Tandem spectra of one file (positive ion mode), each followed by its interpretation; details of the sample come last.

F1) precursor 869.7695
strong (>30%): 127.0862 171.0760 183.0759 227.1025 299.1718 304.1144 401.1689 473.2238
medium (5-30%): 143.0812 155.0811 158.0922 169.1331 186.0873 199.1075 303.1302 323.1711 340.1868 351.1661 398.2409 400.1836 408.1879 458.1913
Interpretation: Low-mass fragments fit 171.0760 C7H11N2O3+, 158.0922 C6H12N3O2+, 143.0812 C6H11N2O2+. Retention time: 269 s.

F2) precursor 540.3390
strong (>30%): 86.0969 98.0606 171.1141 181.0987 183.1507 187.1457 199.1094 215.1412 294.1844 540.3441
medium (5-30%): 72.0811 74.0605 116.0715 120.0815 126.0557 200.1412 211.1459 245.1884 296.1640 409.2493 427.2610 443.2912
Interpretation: Low-mass fragments fit 126.0557 C6H8NO2+, 120.0815 C8H10N+, 98.0606 C5H8NO+, 86.0969 C5H12N+, 74.0605 C3H8NO+, 72.0811 C4H10N+. Retention time: 275 s.

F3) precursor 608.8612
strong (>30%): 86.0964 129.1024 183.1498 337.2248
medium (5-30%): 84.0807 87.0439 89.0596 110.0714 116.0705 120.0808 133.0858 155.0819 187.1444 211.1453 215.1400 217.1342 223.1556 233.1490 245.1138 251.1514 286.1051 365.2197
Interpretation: Low-mass fragments fit 155.0819 C7H11N2O2+, 129.1024 C6H13N2O+, 120.0808 C8H10N+, 116.0705 C5H10NO2+, 89.0596 C4H9O2+, 87.0439 C4H7O2+, 86.0964 C5H12N+, 84.0807 C5H10N+. Retention time: 274 s.

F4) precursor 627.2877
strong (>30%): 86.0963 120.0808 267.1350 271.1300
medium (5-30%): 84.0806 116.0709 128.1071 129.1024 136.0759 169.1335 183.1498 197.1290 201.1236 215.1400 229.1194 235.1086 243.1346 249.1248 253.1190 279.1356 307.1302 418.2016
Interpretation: Low-mass fragments fit 169.1335 C9H17N2O+, 136.0759 C8H10NO+, 129.1024 C6H13N2O+, 128.1071 C7H14NO+, 120.0808 C8H10N+, 116.0709 C5H10NO2+, 86.0963 C5H12N+, 84.0806 C5H10N+. Retention time: 274 s.

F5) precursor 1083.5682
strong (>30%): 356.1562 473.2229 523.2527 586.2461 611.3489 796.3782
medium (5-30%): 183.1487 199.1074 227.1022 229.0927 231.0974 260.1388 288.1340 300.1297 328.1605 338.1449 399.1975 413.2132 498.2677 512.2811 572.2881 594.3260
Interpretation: Unknown. Retention time: 271 s.

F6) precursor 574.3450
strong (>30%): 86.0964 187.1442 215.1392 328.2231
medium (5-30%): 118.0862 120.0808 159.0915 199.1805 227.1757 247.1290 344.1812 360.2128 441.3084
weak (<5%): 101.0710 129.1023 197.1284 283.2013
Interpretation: Ion C26H48N5O9+, likely [M+H]+ of C26H47N5O9; structure open. Estimated probability 0.73. Retention time: 273 s.
Peak formulas, by exact mass: m/z 360.2128 C16H30N3O6+ | m/z 344.1812 C15H26N3O6+ | m/z 328.2231 C16H30N3O4+ | m/z 283.2013 C15H27N2O3+ | m/z 247.1290 C10H19N2O5+ | m/z 227.1757 C12H23N2O2+ | m/z 215.1392 C10H19N2O3+ | m/z 199.1805 C11H23N2O+ | m/z 197.1284 C10H17N2O2+ | m/z 187.1442 C9H19N2O2+ | m/z 159.0915 C10H11N2+ | m/z 129.1023 C6H13N2O+ | m/z 120.0808 C8H10N+ | m/z 118.0862 C5H12NO2+ | m/z 101.0710 C4H9N2O+ | m/z 86.0964 C5H12N+

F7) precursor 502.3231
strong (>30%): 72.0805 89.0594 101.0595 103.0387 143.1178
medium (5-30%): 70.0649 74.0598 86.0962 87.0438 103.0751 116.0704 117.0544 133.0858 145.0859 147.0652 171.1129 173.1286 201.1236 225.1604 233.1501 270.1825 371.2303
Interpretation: Composition C22H48NO11+; not identified further. A better scan would help confirm this. Estimated probability 0.94. Retention time: 274 s.
Peak formulas, by exact mass: m/z 147.0652 C6H11O4+ | m/z 145.0859 C7H13O3+ | m/z 117.0544 C5H9O3+ | m/z 103.0751 C5H11O2+ | m/z 103.0387 C4H7O3+ | m/z 101.0595 C5H9O2+ | m/z 89.0594 C4H9O2+ | m/z 87.0438 C4H7O2+

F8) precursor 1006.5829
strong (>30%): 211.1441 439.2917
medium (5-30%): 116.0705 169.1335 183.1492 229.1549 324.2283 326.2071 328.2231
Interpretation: Low-mass fragments fit 169.1335 C9H17N2O+, 116.0705 C5H10NO2+. Retention time: 270 s.

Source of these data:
Organism or sample type: Burkholderia
MS platform: Orbitrap ID-X
Study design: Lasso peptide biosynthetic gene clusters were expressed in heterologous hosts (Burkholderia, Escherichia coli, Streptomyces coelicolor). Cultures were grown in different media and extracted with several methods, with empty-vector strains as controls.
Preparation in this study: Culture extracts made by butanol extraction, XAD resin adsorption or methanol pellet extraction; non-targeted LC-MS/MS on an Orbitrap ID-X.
Medium: M20
Extract: XAD resin
Method: Orbitrap ID-X LC-MS/MS
Title: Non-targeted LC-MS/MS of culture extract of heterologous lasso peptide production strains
